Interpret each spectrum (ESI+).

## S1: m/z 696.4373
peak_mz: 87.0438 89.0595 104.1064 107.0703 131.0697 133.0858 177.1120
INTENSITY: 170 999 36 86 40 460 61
label: [C4H7O2+] [C4H9O2+] - [C4H11O3+] [C6H11O3+] [C6H13O3+] [C8H17O4+]
Assignment: [M+NH4]+ of C30H62O16, probably HO-PEG15-OH, OCCOCCOCCOCCOCCOCCOCCOCCOCCOCCOCCOCCOCCOCCOCCO. Confidence 0.89. RT 7.8 min.
Chance of each structure for C30H62O16 [M+NH4]+: HO-PEG15-OH, OCCOCCOCCOCCOCCOCCOCCOCCOCCOCCOCCOCCOCCOCCOCCO (0.89); other (0.11)

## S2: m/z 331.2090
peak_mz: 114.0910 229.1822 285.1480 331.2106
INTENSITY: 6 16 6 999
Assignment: The ion is C15H32NaO6+. Another ion of the same compound would help confirm this. RT 8.5 min.

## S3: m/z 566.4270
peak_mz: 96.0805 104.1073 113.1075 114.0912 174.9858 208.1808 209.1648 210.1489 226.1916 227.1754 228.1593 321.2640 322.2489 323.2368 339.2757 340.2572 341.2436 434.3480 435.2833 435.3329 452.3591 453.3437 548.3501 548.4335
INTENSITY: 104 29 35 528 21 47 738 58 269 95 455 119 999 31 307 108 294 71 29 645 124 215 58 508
label: [C6H10N+] - - [C6H12NO+] - [C12H22N3+] [C12H21N2O+] [C12H20NO2+] [C12H24N3O+] [C12H23N2O2+] [C12H22NO3+] - [C18H32N3O2+] - [C18H35N4O2+] - [C18H33N2O4+] [C24H44N5O2+] - [C24H43N4O3+] [C24H46N5O3+] [C24H45N4O4+] - -
Assignment: Tentative composition C30H56N5O5+. Confidence 0.64. RT 7.7 min.
Chance of each structure for C30H55N5O5 [M+H]+: O=C1CCCCCNC(=O)CCCCCNC(=O)CCCCCNC(=O)CCCCCNC(=O)CCCCCN1 (0.11); N#CCCCCCNC(=O)CCCCCNC(=O)CCCCCNC(=O)CCCCCNC(=O)CCCCCO (in silico) (0.07); other (0.82)

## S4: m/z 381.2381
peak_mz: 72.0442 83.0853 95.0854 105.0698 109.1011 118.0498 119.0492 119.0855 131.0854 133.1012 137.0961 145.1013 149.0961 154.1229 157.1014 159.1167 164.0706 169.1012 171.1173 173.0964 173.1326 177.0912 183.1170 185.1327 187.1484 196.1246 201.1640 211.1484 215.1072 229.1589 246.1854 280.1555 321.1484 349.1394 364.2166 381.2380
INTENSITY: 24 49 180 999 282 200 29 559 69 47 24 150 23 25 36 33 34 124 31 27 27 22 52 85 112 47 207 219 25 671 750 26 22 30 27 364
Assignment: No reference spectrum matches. Ranked ion formulas (unconfirmed): C20H33N2O5+ (score 0.75, explains 95%). Top candidate: [M+H]+ of C20H32N2O5. Under C20H33N2O5+: main product ions: 246.1854 C16H24NO+, 229.1589 C16H21O+, 201.1640 C15H21+, 187.1484 C14H19+, 185.1327 C14H17+, 183.1170 C14H15+, 169.1012 C13H13+, 145.1013 C11H13+, 133.1012 C10H13+, 131.0854 C10H11+, 119.0855 C9H11+, 118.0498 C4H8NO3+, 109.1011 C8H13+, 105.0698 C8H9+, 95.0854 C7H11+, 83.0853 C6H11+. RT 8.1 min.

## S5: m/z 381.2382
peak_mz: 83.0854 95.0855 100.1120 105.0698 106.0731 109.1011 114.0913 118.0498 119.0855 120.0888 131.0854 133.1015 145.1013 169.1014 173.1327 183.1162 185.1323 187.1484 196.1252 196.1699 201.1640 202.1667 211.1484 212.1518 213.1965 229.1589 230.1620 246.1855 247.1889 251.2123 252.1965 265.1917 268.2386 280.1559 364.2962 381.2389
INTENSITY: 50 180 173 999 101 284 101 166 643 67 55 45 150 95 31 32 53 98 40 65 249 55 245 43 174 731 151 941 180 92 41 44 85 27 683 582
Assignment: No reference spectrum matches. Ranked ion formulas (unconfirmed): C20H33N2O5+ (score 0.88, explains 80%). Top candidate: [M+H]+ of C20H32N2O5. Under C20H33N2O5+: peaks explained: 265.1917 C15H25N2O2+, 252.1965 C15H26NO2+, 251.2123 C15H27N2O+, 246.1855 C16H24NO+, 229.1589 C16H21O+, 213.1965 C12H25N2O+, 201.1640 C15H21+, 196.1699 C12H22NO+, 187.1484 C14H19+, 185.1323 C14H17+, 169.1014 C13H13+, 145.1013 C11H13+, 133.1015 C10H13+, 131.0854 C10H11+, 119.0855 C9H11+, 118.0498 C4H8NO3+, 114.0913 C6H12NO+, 109.1011 C8H13+, 105.0698 C8H9+, 100.1120 C6H14N+, 95.0855 C7H11+, 83.0854 C6H11+. RT 8.2 min.

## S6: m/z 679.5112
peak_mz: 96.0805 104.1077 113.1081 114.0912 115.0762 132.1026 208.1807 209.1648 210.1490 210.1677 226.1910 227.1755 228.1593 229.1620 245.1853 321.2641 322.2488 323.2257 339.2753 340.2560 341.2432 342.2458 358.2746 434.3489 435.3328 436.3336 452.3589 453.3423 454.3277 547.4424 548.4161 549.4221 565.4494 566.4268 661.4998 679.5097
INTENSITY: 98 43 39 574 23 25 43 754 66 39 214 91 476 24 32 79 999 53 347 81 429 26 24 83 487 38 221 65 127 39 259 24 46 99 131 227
label: [C6H10N+] [C5H14NO+] - [C6H12NO+] - - [C12H22N3+] [C12H21N2O+] [C12H20NO2+] - [C12H24N3O+] [C12H23N2O2+] [C12H22NO3+] - - - [C18H32N3O2+] - [C18H35N4O2+] [C13H34N5O5+] [C18H33N2O4+] - - [C24H44N5O2+] [C24H43N4O3+] - [C24H46N5O3+] [C24H45N4O4+] [C24H44N3O5+] - [C30H54N5O4+] - - [C30H56N5O5+] [C36H65N6O5+ (loss of H2O)] [C36H67N6O6+ precursor]
Assignment: Tentative composition C36H67N6O6+. A better scan would help confirm this. Confidence 0.79. RT 8.4 min.

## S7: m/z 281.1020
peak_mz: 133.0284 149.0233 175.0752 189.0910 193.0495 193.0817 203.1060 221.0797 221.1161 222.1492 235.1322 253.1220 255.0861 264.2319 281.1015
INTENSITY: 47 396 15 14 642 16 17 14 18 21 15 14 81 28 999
label: [C8H5O2+] [C8H5O3+] - - [C10H9O4+ (loss of C4H8O2)] - - - - - - - [C12H15O6+ (loss of C2H2)] - [C14H17O6+ precursor]
Assignment: Tentative composition C14H17O6+. Confidence 0.64. RT 8.0 min.
Chance of each structure for C14H16O6 [M+H]+: O=C1OCCOCCOCCOC(=O)c2cccc1c2 (0.26); O=C1OCCOCCOCCOC(=O)c2ccccc21 (in silico) (0.03); other (0.71)

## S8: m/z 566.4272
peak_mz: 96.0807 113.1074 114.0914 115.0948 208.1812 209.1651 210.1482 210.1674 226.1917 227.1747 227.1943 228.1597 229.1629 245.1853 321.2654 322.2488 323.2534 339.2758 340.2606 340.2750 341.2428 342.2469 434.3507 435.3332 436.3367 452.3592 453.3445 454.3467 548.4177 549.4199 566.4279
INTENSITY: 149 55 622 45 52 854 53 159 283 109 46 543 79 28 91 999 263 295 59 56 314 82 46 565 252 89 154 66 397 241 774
label: [C6H10N+] [C6H13N2+] [C6H12NO+] - [C12H22N3+] [C12H21N2O+] [C12H20NO2+] - [C12H24N3O+] [C12H23N2O2+] - [C12H22NO3+] - - [C18H33N4O+] [C18H32N3O2+] - [C18H35N4O2+] - - [C18H33N2O4+] - - [C24H43N4O3+] - [C24H46N5O3+] - - [C30H54N5O4+ (loss of H2O)] - [C30H56N5O5+ precursor]
Assignment: Tentative composition C30H56N5O5+. Confidence 0.64. RT 7.7 min.
Chance of each structure for C30H55N5O5 [M+H]+: O=C1CCCCCNC(=O)CCCCCNC(=O)CCCCCNC(=O)CCCCCNC(=O)CCCCCN1 (0.11); N#CCCCCCNC(=O)CCCCCNC(=O)CCCCCNC(=O)CCCCCNC(=O)CCCCCO (in silico) (0.07); other (0.82)

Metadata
Source given for the study: environmental samples
Mass spectrometer: Q Exactive
Preparation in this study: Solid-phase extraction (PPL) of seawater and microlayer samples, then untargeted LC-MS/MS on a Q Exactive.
Setting: seaspray mesocosm
Material: total organic matter
Extract: solid-phase extraction (PPL)
Dataset: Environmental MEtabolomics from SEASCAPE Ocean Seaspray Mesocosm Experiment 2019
